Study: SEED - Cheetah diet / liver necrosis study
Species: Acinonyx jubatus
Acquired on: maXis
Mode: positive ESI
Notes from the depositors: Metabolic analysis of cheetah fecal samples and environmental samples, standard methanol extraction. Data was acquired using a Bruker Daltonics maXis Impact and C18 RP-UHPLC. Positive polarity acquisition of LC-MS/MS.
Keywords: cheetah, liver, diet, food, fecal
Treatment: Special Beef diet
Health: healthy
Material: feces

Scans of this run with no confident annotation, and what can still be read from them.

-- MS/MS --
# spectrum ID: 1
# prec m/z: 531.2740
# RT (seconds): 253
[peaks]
126.0218 | 69 (C2H8NO3S+)
144.1019 | 85 (C7H14NO2+)
148.0042 | 1000 (C2H7NNaO3S+)
262.1776 | 231 (C14H25NNaO2+)
346.2010 | 83 (C20H28NO4+ (C3H16NNaO4S lost))
347.1851 | 306
348.1835 | 48
370.1668 | 197 (C16H29NNaO5S+ (C7H15NO3 lost))
388.1781 | 47
402.1942 | 173
406.2600 | 58
472.1973 | 321 (C20H35NNaO8S+ (C3H9N lost))
473.2021 | 93
531.2706 | 660 (C23H44N2NaO8S+ (precursor))
-> Likely formula C23H44N2O8S ([M+Na]+, ion C23H44N2NaO8S+).
Ranked candidates for C23H44N2O8S [M+Na]+: C[N+](C)(C)CC(CC(=O)[O-])OC(=O)CCCCCCCCCCCCC(=O)NCCS(=O)(=O)O (in silico), p=20% | none of these, p=80%

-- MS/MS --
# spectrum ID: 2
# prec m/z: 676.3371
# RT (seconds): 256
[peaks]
126.0219 | 98 (C2H8NO3S+)
208.0637 | 134 (C7H14NO4S+)
227.1425 | 117 (C16H19O+)
253.1587 | 92 (C18H21O+)
317.2259 | 121 (C24H29+)
335.2379 | 852 (C24H31O+)
336.2422 | 208
353.2481 | 175 (C24H33O2+)
378.1738 | 79 (C20H28NO4S+)
460.2525 | 675
461.2572 | 222
478.2629 | 1000 (C26H40NO5S+ (C6H14O7 lost))
479.2656 | 277
496.2711 | 101
-> Likely formula C32H53NO12S ([M+H]+, ion C32H54NO12S+). Class: Steroids and steroid derivatives.

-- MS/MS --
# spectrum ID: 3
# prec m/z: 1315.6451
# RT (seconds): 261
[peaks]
335.2380 | 25
353.2474 | 50
460.2540 | 58
478.2632 | 697
479.2676 | 190
480.2668 | 42
496.2735 | 1000 (C26H42NO6S+)
497.2775 | 303
498.2755 | 94
991.5374 | 67
992.5419 | 35
-> Likely formula C32H51NO11S ([2M+H]+, ion C64H103N2O22S2+). This ion alone may not settle the call.

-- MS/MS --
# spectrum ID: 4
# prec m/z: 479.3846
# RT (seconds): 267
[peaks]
126.0222 | 201
147.1173 | 89 (C11H15+)
208.0661 | 92
337.2535 | 106
408.3289 | 262
409.3268 | 117
425.3543 | 606 (C28H45N2O+ (3 H2O lost))
426.3559 | 245
443.3646 | 303 (C28H47N2O2+ (2 H2O lost))
444.3640 | 107
461.3741 | 267 (C28H49N2O3+ (H2O lost))
462.3738 | 103
464.2856 | 158
479.3849 | 1000 (C28H51N2O4+ (precursor))
-> Likely Putrescine-CA, CC(CCC(=O)NCCCCN)C1CCC2C3C(O)CC4CC(O)CCC4(C)C3CC(O)C12C or a close isomer (C28H50N2O4, [M+H]+).
Ranked candidates for C28H50N2O4 [M+H]+: Putrescine-CA, CC(CCC(=O)NCCCCN)C1CCC2C3C(O)CC4CC(O)CCC4(C)C3CC(O)C12C, p=47% | CC(CCC(=O)NCCCCN)C1CCC2C3C(O)C(O)C4CC(O)CCC4(C)C3CCC12C (in silico), p=3% | none of these, p=50%

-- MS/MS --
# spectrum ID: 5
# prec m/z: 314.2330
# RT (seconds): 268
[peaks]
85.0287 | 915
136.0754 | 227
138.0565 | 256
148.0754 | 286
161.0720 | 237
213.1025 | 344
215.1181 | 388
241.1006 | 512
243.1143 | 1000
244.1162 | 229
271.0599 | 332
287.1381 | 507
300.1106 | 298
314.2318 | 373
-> Tentative composition C17H32NO4+. Some main peaks are unassigned, so the spectrum may be mixed.

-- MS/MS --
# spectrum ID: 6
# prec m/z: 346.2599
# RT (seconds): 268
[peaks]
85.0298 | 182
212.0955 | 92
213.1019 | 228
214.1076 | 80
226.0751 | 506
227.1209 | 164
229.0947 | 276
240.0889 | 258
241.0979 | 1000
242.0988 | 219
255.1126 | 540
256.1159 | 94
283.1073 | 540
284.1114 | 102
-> Tentative composition C18H36NO5+. This scan alone may not settle the call. Some main peaks are unassigned, so the spectrum may be mixed.

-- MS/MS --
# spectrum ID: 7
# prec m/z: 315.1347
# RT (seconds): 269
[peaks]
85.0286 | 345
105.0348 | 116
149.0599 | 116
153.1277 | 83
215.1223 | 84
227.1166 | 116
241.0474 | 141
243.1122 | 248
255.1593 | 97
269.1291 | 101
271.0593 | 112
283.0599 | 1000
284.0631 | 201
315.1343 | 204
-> Tentative composition C17H19N2O4+.

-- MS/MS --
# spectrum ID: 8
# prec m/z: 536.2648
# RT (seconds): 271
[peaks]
126.0224 | 224 (C2H8NO3S+)
148.0045 | 1000 (C2H7NNaO3S+)
319.2437 | 133
337.2537 | 394
395.2564 | 355 (C24H36NaO3+ (C2H7NO4S lost))
410.2915 | 380 (C23H40NO5+ (C3H3NaO2S lost))
413.2672 | 428 (C24H38NaO4+ (C2H5NO3S lost))
462.2675 | 777
463.2703 | 312
484.2506 | 624
485.2546 | 141
500.2147 | 178
502.2599 | 464
520.2705 | 273
-> Tentatively CC(CCC(=O)NCCS(=O)(=O)O)C1CCC2C3C(O)CC4CC(O)CCC4(C)C3CC(=O)C12C or a related isomer (C26H43NO7S, [M+Na]+).

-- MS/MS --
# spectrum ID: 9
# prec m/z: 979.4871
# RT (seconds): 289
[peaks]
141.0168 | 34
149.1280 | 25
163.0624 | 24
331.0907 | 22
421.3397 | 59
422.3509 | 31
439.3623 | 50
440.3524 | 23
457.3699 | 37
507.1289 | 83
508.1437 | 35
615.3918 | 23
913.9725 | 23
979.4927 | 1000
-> Tentative composition C48H76NaO19+. This ion alone may not settle the call.

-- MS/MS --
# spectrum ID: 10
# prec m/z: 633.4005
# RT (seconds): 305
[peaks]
161.1305 | 95
163.1485 | 86 (C12H19+)
189.1636 | 220 (C14H21+)
191.1806 | 1000 (C14H23+)
192.1844 | 150
201.1651 | 117
203.1787 | 780 (C15H23+)
204.1835 | 120
205.1956 | 133 (C15H25+)
217.1946 | 87 (C16H25+)
249.1852 | 332 (C16H25O2+)
393.3542 | 114
439.3566 | 387 (C30H47O2+ (C6H10O7 lost))
440.3607 | 196
-> Likely Calenduloside E, CC1(C)CCC2(C(=O)O)CCC3(C)C(=CCC4C5(C)CCC(OC6OC(C(=O)O)C(O)C(O)C6O)C(C)(C)C5CCC43C)C2C1 or a close isomer (C36H56O9, [M+H]+). Class: Prenol lipids.
Ranked candidates for C36H56O9 [M+H]+: Calenduloside E, CC1(C)CCC2(C(=O)O)CCC3(C)C(=CCC4C5(C)CCC(OC6OC(C(=O)O)C(O)C(O)C6O)C(C)(C)C5CCC43C)C2C1, p=79% | CC1CCC2(C(=O)O)CCC3(C)C(=CCC4C5(C)CCC(OC(=O)C(O)C(O)C(O)C(O)C=O)C(C)(C)C5CCC43C)C2C1C, p=4% | none of these, p=17%

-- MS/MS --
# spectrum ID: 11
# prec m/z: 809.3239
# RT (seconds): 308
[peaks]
141.0191 | 83 (C6H5O4+)
299.1403 | 825 (C17H19N2O3+)
300.1440 | 171
301.1202 | 105 (C19H15N3O+•)
329.1485 | 99 (C18H21N2O4+)
439.3585 | 117
441.1652 | 147
443.1832 | 279 (C23H27N2O7+)
457.3665 | 123
461.1913 | 390 (C23H29N2O8+)
462.1990 | 123 (C20H32NO11+)
647.2711 | 783
648.2733 | 363
809.3239 | 1000 (C40H49N4O14+ (precursor))
-> Tentative composition C40H49N4O14+.

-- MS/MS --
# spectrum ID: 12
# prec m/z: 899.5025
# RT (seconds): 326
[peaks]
141.0176 | 198 (C6H5O4+)
159.0292 | 97 (C6H7O5+)
189.1649 | 96 (C14H21+)
203.1768 | 58
217.1945 | 77 (C16H25+)
405.3521 | 180 (C30H45+)
406.3532 | 94
423.3622 | 1000 (C30H47O+)
424.3652 | 336
425.3676 | 76
441.3731 | 217 (C30H49O2+)
442.3747 | 111
581.3840 | 54 (C36H53O6+)
599.3912 | 103
-> Tentatively CC1(C)CC(O)C2(C)CCC3(C)C(=CCC4C5(C)CCC(OC6OC(C(=O)O)C(O)C(O)C6OC6OCC(O)C(O)C6OC6OCC(O)C(O)C6O)C(C)(CO)C5CCC43C)C2C1 or a related isomer (C46H74O17, [M+H]+).
Ranked candidates for C46H74O17 [M+H]+: CC1(C)CC(O)C2(C)CCC3(C)C(=CCC4C5(C)CCC(OC6OC(C(=O)O)C(O)C(O)C6OC6OCC(O)C(O)C6OC6OCC(O)C(O)C6O)C(C)(CO)C5CCC43C)C2C1, p=25% | none of these, p=75%

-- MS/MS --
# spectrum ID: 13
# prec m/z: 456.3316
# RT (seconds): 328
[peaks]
85.0283 | 500 (C4H5O2+)
107.0867 | 90
121.1030 | 172
133.1009 | 176 (C10H13+)
135.1167 | 173 (C10H15+)
144.1036 | 161
159.1170 | 82 (C12H15+)
241.1950 | 87 (C18H25+)
249.2191 | 105
277.2176 | 282 (C18H29O2+ (C7H17NO4 lost))
278.2162 | 92
361.2325 | 86
379.2514 | 138
456.3305 | 1000 (C25H46NO6+ (precursor))
-> Tentative composition C25H46NO6+. This scan alone may not settle the call.

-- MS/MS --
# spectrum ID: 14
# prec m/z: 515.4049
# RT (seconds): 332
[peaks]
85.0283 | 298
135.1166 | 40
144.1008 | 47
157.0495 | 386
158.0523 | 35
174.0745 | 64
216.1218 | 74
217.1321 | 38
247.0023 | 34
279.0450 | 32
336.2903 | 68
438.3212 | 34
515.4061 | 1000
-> By mass alone: 135.1166 C10H15+, 85.0283 C4H5O2+. No confident formula. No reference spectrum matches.

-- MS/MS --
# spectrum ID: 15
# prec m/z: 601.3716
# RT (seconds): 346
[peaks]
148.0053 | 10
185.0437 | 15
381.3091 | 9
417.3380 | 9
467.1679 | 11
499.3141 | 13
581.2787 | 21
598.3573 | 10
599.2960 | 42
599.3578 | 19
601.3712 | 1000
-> Ion formula C33H54NaO8+; adduct and structure open. This ion alone may not settle the call.

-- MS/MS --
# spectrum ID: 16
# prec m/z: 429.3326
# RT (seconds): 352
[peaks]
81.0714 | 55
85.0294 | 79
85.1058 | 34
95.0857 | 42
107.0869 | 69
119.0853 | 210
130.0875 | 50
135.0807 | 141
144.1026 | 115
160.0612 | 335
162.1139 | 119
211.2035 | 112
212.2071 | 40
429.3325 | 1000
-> By mass alone: 144.1026 C7H14NO2+, 135.0807 C9H11O+, 119.0853 C9H11+, 95.0857 C7H11+. No confident formula. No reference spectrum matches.

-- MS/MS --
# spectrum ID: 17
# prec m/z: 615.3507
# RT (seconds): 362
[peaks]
217.0345 | 61 (C8H9O7+)
381.3168 | 35
421.3147 | 26
439.3191 | 1000 (C27H44NaO3+ (C6H8O6 lost))
440.3219 | 295
441.3264 | 47
455.2775 | 33
457.3282 | 315 (C27H46NaO4+ (C6H6O5 lost))
458.3345 | 76
473.2917 | 31
557.1666 | 32
558.1611 | 27
572.1396 | 41
615.3461 | 127 (C33H52NaO9+ (precursor))
-> Likely formula C33H52O9 ([M+Na]+, ion C33H52NaO9+).
Ranked candidates for C33H52O9 [M+Na]+: C=C1CCC(O)CC1=CC=C1CCCC2(C)C1CCC2C(C)CCC(OC1OC(C(=O)O)C(O)C(O)C1O)C(C)(C)O, p=18% | none of these, p=82%

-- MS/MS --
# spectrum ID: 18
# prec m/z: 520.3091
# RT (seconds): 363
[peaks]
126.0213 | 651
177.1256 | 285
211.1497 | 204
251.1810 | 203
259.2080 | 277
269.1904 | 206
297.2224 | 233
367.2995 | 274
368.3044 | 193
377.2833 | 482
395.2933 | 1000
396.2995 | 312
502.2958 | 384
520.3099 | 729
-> No confident formula. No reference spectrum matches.

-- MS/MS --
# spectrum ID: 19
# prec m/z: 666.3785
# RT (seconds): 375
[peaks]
122.0601 | 795 (C7H8NO+)
128.0527 | 197 (C6H10NS+)
174.0583 | 1000 (C7H12NO2S+)
189.0684 | 376
191.0853 | 633
217.0615 | 237 (C11H9N2O3+)
235.0738 | 232 (C14H9N3O+•)
275.0672 | 135 (C13H11N2O5+)
282.2791 | 521 (C18H36NO+)
323.1066 | 506
349.0853 | 569
386.3058 | 234 (C25H40NO2+)
604.3783 | 155 (C33H54N3O5S+ (CH2O3 lost))
622.3837 | 149
-> Tentative composition C34H56N3O8S+.

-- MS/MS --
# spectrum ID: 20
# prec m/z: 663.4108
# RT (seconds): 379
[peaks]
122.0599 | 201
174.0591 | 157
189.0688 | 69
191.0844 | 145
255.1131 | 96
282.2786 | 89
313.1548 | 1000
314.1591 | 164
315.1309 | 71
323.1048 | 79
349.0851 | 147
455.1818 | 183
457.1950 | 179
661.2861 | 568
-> Tentative composition C35H60NaO10+. This scan alone may not settle the call.

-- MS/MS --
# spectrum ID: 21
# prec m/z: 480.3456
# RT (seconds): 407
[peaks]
86.0969 | 223 (C5H12N+)
104.1078 | 737 (C5H14NO+)
105.1095 | 48
123.1202 | 46
124.9997 | 712 (C2H6O4P+)
165.0893 | 81
166.0635 | 135 (C5H13NO3P+)
179.1066 | 50 (C11H15O2+)
181.0261 | 467 (C5H10O5P+)
184.0743 | 1000 (C5H15NO4P+)
240.1006 | 351 (C8H19NO5P+)
308.2960 | 979 (C20H38NO+ (C4H13O5P lost))
309.2997 | 211
480.3461 | 729 (C24H51NO6P+ (precursor))
-> Likely formula C24H50NO6P ([M+H]+, ion C24H51NO6P+).

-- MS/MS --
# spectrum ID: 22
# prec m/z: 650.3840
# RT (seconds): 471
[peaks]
122.0600 | 820 (C7H8NO+)
128.0531 | 150 (C6H10NS+)
160.0432 | 261 (C6H10NO2S+)
174.0582 | 1000 (C7H12NO2S+)
189.0682 | 521
191.0835 | 551
217.0616 | 350 (C11H9N2O3+)
235.0796 | 188 (C13H15O2S+)
275.0667 | 234 (C13H11N2O5+)
323.1051 | 589 (C15H19N2O4S+)
349.0864 | 837
350.0912 | 202
388.3224 | 210 (C25H42NO2+)
389.3204 | 125
-> Tentative composition C34H56N3O7S+.
